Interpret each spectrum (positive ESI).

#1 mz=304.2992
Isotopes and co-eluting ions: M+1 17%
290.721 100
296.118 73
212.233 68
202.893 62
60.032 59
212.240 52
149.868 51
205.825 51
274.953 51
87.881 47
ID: Tentative composition C21H38N+. Much of the strong signal is not assigned to this ion. Retention time: 1106 s. Collision energy 15.

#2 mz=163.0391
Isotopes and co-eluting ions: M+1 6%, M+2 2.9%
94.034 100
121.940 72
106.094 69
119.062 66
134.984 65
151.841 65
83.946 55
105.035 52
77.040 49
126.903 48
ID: No formula scored well. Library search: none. Retention time: 1171 s. Collision energy 15.

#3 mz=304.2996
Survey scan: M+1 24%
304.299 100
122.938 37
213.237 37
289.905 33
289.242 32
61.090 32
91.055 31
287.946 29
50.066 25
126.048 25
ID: Tentative composition C21H38N+. A better scan would help confirm this. Much of the strong signal is not assigned to this ion. Retention time: 1254 s. Collision energy 15.

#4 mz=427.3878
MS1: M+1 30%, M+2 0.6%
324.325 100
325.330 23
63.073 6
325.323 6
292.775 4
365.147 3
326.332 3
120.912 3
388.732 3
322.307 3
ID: [M+H]+ of C25H50N2O3; a weak lead is carboxymethyl-dimethyl-[3-(octadecanoylamino)propyl]azanium, CCCCCCCCCCCCCCCCCC(=O)NCCC[N+](C)(C)CC(=O)[O-] or something close to it. A better scan would help confirm this. Retention time: 1116 s. Collision energy 15.
Ranked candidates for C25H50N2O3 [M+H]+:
carboxymethyl-dimethyl-[3-(octadecanoylamino)propyl]azanium, CCCCCCCCCCCCCCCCCC(=O)NCCC[N+](C)(C)CC(=O)[O-] (0.63)
CC(C)CCCCCCCCCCCCCCC(=O)NCCC[N+](C)(C)CC(=O)[O-] (0.05)
none of these (0.32)
Fragment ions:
325.323 = C20H41N2O+
324.325 = C21H42NO+

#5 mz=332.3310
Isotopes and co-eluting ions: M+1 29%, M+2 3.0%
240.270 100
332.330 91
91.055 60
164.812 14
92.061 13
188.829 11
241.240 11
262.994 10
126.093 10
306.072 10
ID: [M]+ of C23H42N; a weak lead is Benzyl-dimethyl-tetradecylammonium, CCCCCCCCCCCCCC[N+](C)(C)Cc1ccccc1 or something close to it. Retention time: 1142 s. Collision energy 15.
Ranked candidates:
Benzyl-dimethyl-tetradecylammonium, CCCCCCCCCCCCCC[N+](C)(C)Cc1ccccc1 as [M]+ (0.62)
Piptamine(antibiotic), CCCCCCCCCCCCCCCN(C)Cc1ccccc1 as [M+H]+ (0.07)
N-benzylhexadecan-1-amine, CCCCCCCCCCCCCCCCNCc1ccccc1 as [M+H]+ (0.06)
none of these (0.25)
Fragment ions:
332.330 = precursor
240.270 = C16H34N+ loss of C7H8
91.055 = C7H7+

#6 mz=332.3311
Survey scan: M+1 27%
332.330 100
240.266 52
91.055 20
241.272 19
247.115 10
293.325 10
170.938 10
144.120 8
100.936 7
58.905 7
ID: [M]+ of C23H42N; a weak lead is Benzyl-dimethyl-tetradecylammonium, CCCCCCCCCCCCCC[N+](C)(C)Cc1ccccc1 or something close to it. Retention time: 1173 s. Collision energy 15.

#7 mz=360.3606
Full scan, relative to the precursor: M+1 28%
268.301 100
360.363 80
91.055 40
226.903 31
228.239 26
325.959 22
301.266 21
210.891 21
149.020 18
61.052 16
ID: [M]+ of C25H46N; a weak lead is Cetalkonium, CCCCCCCCCCCCCCCC[N+](C)(C)Cc1ccccc1 or something close to it. Much of the strong signal is not assigned to this ion. Retention time: 1115 s. Collision energy 15.

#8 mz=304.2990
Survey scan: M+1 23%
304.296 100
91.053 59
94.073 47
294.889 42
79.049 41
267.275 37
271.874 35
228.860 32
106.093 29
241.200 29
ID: Tentative composition C21H38N+. A better scan would help confirm this. Much of the strong signal is not assigned to this ion. Retention time: 1282 s. Collision energy 15.

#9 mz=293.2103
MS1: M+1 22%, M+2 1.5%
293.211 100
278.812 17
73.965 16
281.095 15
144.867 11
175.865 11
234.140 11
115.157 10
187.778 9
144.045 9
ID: No formula scored well. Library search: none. Retention time: 1137 s. Collision energy 15.

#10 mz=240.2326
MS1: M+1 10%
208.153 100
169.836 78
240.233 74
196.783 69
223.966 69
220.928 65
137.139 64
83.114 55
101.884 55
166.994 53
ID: No formula scored well. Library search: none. Retention time: 1272 s. Collision energy 15.

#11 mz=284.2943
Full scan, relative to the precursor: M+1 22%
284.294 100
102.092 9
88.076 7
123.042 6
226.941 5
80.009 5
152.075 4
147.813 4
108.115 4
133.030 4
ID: Tentative composition C18H38NO+. Retention time: 1183 s. Collision energy 15.

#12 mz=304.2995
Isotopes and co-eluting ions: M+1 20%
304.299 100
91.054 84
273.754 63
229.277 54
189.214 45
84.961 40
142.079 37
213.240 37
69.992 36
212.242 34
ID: Tentative composition C21H38N+. This spectrum alone may not be enough to confirm it. Much of the strong signal is not assigned to this ion. Retention time: 1182 s. Collision energy 15.

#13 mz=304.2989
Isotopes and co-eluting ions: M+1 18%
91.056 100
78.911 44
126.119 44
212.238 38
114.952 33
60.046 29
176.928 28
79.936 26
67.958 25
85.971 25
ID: Small ions: 60.046 C2H6NO+. No formula scored well. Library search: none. Retention time: 1137 s. Collision energy 15.

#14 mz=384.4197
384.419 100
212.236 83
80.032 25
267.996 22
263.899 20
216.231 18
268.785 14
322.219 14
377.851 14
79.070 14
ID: No formula scored well. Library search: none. Retention time: 1109 s. Collision energy 15.

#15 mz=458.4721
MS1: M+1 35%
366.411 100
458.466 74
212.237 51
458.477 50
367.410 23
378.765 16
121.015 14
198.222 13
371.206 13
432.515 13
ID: Likely formula C32H60N ([M]+, ion C32H60N+). Retention time: 1108 s. Collision energy 15.
Ranked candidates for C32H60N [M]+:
benzyl-didodecyl-methylazanium, CCCCCCCCCCCC[N+](C)(CCCCCCCCCCCC)Cc1ccccc1 (0.45)
none of these (0.55)
Fragment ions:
458.466 = precursor
366.411 = C25H52N+ loss of C7H8
212.237 = C14H30N+
198.222 = C13H28N+

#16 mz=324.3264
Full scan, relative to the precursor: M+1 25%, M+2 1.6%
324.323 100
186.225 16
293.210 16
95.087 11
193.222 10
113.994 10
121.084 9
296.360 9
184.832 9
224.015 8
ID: Small ions: 121.084 C5H13O3+, 95.087 C7H11+. No formula scored well. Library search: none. Retention time: 1115 s. Collision energy 15.

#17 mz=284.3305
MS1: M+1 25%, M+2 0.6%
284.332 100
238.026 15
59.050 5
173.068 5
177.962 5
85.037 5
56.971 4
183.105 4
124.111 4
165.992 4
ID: Small ions: 59.050 C3H7O+. No formula scored well. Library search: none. Retention time: 1133 s. Collision energy 15.

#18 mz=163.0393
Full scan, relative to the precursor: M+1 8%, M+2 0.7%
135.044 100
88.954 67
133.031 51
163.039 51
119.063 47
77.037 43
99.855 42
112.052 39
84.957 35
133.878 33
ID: Losses from the precursor: CO to 135.044. No formula scored well. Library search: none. Retention time: 1262 s. Collision energy 15.

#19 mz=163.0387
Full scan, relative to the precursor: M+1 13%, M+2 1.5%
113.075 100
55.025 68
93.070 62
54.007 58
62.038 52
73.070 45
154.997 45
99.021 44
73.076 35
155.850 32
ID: Tentative composition C9H7O3+. A better scan would help confirm this. Much of the strong signal is not assigned to this ion. Retention time: 1141 s. Collision energy 15.

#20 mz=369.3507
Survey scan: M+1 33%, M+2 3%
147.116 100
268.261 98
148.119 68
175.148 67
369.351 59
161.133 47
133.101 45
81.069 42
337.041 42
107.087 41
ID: Tentative composition C27H45+. This spectrum alone may not be enough to confirm it. Much of the strong signal is not assigned to this ion. Retention time: 1176 s. Collision energy 15.

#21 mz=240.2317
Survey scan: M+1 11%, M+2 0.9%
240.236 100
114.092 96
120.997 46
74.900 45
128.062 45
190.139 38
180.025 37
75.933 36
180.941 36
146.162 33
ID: No formula scored well. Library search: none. Retention time: 1211 s. Collision energy 15.

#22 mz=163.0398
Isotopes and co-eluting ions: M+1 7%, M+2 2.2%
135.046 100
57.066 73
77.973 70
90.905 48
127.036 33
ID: Tentative composition C9H7O3+. A better scan would help confirm this. Much of the strong signal is not assigned to this ion. Retention time: 1315 s. Collision energy 15.

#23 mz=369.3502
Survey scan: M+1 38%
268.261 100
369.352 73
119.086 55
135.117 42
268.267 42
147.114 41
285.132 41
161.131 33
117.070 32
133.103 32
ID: Tentative composition C27H45+. This spectrum alone may not be enough to confirm it. Much of the strong signal is not assigned to this ion. Retention time: 1217 s. Collision energy 15.

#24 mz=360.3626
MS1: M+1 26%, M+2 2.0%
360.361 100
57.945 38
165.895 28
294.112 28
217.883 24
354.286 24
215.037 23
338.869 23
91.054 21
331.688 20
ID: The ion is C25H46N+. A better scan would help confirm this. Much of the strong signal is not assigned to this ion. Retention time: 1228 s. Collision energy 15.

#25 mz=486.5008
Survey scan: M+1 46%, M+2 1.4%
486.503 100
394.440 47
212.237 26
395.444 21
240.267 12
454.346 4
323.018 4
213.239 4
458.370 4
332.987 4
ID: Tentative composition C34H64N+. Retention time: 1249 s. Collision energy 15.
Fragment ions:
486.503 = precursor
394.440 = C27H56N+ loss of C7H8
240.267 = C16H34N+
212.237 = C14H30N+

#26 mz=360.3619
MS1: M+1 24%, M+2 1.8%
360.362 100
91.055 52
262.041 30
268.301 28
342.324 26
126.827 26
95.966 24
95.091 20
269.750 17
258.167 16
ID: [M]+ of C25H46N; a weak lead is Cetalkonium, CCCCCCCCCCCCCCCC[N+](C)(C)Cc1ccccc1 or something close to it. Much of the strong signal is not assigned to this ion. Retention time: 1139 s. Collision energy 15.

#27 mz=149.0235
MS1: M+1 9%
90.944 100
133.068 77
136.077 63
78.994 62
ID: The ion is C8H5O3+. May be an in-source fragment. Much of the strong signal is not assigned to this ion. Retention time: 1214 s. Collision energy 15.

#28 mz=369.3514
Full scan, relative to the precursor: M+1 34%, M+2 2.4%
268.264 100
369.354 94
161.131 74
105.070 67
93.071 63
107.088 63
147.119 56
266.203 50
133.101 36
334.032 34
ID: Tentative composition C27H45+. This spectrum alone may not be enough to confirm it. Much of the strong signal is not assigned to this ion. Retention time: 1144 s. Collision energy 15.

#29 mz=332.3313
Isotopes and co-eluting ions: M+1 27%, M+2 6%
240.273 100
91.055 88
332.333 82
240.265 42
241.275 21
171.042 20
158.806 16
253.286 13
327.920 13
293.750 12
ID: Tentative composition C23H42N+. Retention time: 1317 s. Collision energy 15.

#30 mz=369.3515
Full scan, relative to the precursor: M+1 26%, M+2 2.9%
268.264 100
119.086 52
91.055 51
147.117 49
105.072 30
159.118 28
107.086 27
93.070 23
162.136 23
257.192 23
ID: Tentative composition C27H45+. This spectrum alone may not be enough to confirm it. Much of the strong signal is not assigned to this ion. Retention time: 1247 s. Collision energy 15.

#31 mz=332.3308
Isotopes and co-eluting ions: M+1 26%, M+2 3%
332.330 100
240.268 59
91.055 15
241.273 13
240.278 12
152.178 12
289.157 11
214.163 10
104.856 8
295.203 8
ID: [M]+ of C23H42N; a weak lead is Benzyl-dimethyl-tetradecylammonium, CCCCCCCCCCCCCC[N+](C)(C)Cc1ccccc1 or something close to it. Retention time: 1223 s. Collision energy 15.

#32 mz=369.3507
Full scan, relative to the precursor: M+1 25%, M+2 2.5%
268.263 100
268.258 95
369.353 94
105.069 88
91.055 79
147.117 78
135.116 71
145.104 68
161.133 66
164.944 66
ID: Tentative composition C27H45+. This spectrum alone may not be enough to confirm it. Much of the strong signal is not assigned to this ion. Retention time: 1299 s. Collision energy 15.

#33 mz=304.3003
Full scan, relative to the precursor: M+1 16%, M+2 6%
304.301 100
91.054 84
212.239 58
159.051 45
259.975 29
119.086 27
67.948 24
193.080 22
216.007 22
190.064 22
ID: [M]+ of C21H38N; a weak lead is Benzododecinium, CCCCCCCCCCCC[N+](C)(C)Cc1ccccc1 or something close to it. Much of the strong signal is not assigned to this ion. Retention time: 1310 s. Collision energy 15.

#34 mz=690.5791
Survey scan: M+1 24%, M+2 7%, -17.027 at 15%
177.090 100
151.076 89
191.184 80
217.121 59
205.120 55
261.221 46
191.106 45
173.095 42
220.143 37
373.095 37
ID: No formula scored well. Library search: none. Retention time: 1226 s. Collision energy 15.

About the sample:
Mass spectrometer: Waters SYNAPT G2-S
